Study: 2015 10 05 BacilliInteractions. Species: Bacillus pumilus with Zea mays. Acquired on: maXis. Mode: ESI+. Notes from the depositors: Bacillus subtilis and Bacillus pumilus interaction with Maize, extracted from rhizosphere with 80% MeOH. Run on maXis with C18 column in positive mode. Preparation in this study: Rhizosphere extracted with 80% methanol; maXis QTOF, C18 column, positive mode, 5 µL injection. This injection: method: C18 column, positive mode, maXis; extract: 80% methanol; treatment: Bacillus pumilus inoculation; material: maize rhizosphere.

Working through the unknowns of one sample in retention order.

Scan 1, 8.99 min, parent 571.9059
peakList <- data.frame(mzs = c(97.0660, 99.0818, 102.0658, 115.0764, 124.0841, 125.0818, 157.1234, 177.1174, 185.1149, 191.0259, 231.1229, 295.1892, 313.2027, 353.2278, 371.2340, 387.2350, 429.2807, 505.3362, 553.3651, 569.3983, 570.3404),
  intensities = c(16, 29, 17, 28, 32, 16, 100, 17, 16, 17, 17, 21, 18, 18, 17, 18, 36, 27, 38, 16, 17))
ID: Low-mass fragments fit 157.1234 C9H17O2+, 115.0764 C6H11O2+, 99.0818 C6H11O+, 97.0660 C6H9O+. Formula: undetermined. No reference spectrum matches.

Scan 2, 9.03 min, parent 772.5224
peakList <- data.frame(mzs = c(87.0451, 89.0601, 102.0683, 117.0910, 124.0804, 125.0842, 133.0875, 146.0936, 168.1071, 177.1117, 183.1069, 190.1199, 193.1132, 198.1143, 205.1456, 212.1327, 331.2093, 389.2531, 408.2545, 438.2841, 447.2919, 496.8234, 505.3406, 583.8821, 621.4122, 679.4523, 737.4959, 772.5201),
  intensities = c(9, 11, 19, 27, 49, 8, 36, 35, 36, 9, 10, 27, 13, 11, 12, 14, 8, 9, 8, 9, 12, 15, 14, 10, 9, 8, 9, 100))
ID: Low-mass fragments fit 89.0601 C4H9O2+, 87.0451 C4H7O2+. Formula: undetermined. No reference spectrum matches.

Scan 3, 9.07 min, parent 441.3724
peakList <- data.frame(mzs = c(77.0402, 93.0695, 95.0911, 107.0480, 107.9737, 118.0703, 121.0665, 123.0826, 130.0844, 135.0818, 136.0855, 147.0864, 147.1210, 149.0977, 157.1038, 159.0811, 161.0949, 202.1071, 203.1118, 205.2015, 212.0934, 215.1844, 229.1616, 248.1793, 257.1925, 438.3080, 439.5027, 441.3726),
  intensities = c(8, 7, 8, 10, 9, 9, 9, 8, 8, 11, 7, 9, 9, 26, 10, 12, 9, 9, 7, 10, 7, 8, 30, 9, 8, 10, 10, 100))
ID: Ion formula probably C30H49O2+.

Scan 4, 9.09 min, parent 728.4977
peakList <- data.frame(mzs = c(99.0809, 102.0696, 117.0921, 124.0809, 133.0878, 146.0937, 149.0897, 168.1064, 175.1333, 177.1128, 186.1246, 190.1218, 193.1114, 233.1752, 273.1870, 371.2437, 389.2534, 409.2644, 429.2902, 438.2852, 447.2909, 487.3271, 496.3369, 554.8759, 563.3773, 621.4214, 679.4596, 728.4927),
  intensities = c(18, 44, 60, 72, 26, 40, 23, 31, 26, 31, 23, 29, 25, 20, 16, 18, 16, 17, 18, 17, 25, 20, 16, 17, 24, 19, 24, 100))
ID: Low-mass fragments fit 117.0921 C6H13O2+. Formula: undetermined. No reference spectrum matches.

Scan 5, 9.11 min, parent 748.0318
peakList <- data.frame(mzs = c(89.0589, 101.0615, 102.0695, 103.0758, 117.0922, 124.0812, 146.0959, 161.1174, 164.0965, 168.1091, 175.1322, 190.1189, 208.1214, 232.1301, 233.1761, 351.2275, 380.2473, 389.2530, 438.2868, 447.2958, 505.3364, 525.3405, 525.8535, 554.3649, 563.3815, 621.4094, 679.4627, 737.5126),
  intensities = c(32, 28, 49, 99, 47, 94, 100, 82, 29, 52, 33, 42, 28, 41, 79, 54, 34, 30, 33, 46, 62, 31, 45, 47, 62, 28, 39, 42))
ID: Low-mass fragments fit 117.0922 C6H13O2+, 89.0589 C4H9O2+. Formula: undetermined. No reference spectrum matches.

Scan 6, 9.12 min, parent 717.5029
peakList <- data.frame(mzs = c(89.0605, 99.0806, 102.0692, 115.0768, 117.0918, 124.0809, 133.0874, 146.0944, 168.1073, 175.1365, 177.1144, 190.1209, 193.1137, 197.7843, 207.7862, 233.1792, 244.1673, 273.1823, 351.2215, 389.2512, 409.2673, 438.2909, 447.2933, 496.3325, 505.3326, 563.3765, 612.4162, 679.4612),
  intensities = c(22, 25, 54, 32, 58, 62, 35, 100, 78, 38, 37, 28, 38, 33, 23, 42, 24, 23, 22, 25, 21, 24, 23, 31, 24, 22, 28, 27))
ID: Low-mass fragments fit 115.0768 C6H11O2+, 89.0605 C4H9O2+. Formula: undetermined. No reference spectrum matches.

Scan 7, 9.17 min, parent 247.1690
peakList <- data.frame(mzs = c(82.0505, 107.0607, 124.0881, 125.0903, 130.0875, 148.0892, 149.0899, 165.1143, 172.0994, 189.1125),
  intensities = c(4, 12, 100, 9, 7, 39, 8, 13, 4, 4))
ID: Ion formula C16H23O2+; adduct and structure open. A better scan would help confirm this.

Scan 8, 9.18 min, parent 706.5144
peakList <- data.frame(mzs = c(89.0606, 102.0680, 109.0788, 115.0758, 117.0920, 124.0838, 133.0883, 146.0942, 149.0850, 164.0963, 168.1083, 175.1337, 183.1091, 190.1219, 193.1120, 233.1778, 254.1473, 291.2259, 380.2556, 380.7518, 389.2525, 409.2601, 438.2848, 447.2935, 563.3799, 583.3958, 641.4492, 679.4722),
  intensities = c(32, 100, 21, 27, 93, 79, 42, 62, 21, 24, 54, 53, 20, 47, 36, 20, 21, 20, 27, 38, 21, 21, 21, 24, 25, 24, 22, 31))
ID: Low-mass fragments fit 117.0920 C6H13O2+, 89.0606 C4H9O2+. Formula: undetermined. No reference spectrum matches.

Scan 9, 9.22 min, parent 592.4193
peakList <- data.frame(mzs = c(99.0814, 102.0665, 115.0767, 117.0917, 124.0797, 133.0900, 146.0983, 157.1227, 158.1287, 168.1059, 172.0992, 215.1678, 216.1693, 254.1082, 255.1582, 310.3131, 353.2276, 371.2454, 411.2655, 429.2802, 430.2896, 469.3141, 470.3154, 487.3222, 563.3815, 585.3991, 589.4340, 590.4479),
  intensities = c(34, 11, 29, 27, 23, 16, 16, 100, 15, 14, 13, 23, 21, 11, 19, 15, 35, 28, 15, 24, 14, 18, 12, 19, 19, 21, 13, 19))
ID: Low-mass fragments fit 115.0767 C6H11O2+, 99.0814 C6H11O+. Formula: undetermined. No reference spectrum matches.

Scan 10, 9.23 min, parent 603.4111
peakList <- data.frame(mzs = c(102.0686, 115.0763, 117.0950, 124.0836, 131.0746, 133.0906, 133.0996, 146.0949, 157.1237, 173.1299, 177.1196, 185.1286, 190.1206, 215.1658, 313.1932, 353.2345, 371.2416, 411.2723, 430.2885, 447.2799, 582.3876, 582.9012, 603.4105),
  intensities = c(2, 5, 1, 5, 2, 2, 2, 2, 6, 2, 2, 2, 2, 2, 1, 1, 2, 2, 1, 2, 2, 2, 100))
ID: Low-mass fragments fit 157.1237 C9H17O2+, 115.0763 C6H11O2+. Formula: undetermined. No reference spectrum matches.

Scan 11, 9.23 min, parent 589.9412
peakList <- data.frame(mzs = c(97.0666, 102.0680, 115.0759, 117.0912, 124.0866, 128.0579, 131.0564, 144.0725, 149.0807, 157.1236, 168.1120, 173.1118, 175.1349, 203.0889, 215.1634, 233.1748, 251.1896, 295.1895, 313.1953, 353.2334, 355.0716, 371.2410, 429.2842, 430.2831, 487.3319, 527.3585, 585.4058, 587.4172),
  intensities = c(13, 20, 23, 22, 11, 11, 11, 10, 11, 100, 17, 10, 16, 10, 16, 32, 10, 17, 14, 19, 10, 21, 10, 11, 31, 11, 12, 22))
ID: Low-mass fragments fit 157.1236 C9H17O2+. Formula: undetermined. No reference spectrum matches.

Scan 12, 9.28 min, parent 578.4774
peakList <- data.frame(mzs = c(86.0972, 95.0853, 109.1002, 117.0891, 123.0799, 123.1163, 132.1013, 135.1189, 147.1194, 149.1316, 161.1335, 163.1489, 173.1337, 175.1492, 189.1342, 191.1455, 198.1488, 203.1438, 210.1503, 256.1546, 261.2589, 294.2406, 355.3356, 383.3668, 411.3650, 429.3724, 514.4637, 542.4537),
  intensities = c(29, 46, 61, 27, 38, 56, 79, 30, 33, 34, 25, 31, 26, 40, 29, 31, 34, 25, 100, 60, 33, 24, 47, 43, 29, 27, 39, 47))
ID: Ion formula probably C35H64NO5+.
Annotated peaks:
- 86.0972: C5H12N+
- 95.0853: C7H11+
- 109.1002: C8H13+
- 123.0799: C8H11O+
- 123.1163: C9H15+
- 132.1013: C6H14NO2+
- 149.1316: C11H17+
- 161.1335: C12H17+
- 163.1489: C12H19+
- 173.1337: C13H17+
- 175.1492: C13H19+
- 198.1488: C11H20NO2+
- 203.1438: C14H19O+
- 210.1503: C12H20NO2+
- 256.1546: C13H22NO4+
- 261.2589: C19H33+
- 355.3356: C26H43+
- 383.3668: C28H47+ (C7H17NO5 lost)
- 429.3724: C29H49O2+ (C6H15NO3 lost)
- 514.4637: C34H60NO2+ (CH2O2 + H2O lost)
- 542.4537: C35H60NO3+ (2 H2O lost)

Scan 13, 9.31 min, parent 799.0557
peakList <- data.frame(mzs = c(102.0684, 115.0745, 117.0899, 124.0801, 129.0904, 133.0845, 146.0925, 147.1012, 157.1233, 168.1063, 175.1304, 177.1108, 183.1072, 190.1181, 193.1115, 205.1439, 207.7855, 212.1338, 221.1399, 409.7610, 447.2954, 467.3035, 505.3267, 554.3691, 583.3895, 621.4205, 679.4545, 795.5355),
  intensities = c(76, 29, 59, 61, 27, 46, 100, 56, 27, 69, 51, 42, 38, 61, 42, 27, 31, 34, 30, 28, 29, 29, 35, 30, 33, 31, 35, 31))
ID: Low-mass fragments fit 157.1233 C9H17O2+. Formula: undetermined. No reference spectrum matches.

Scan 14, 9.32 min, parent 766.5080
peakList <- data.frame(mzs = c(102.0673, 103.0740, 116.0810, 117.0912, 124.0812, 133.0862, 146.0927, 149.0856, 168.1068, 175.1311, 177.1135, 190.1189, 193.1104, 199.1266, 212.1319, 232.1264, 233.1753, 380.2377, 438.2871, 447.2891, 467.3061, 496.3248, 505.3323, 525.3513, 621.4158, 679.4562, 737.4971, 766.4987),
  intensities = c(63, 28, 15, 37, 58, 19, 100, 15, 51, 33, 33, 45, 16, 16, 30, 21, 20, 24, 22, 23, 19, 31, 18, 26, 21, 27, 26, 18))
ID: Low-mass fragments fit 116.0810 C4H10N3O+. Formula: undetermined. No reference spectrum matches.

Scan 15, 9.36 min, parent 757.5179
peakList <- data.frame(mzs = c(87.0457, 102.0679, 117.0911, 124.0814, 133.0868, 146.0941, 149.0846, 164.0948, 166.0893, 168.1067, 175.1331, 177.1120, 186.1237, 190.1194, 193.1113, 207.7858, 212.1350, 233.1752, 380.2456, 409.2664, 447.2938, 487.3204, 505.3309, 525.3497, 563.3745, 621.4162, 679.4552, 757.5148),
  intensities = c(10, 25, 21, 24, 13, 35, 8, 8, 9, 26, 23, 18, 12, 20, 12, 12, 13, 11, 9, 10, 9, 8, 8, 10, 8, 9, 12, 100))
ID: Formula: undetermined. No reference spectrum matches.
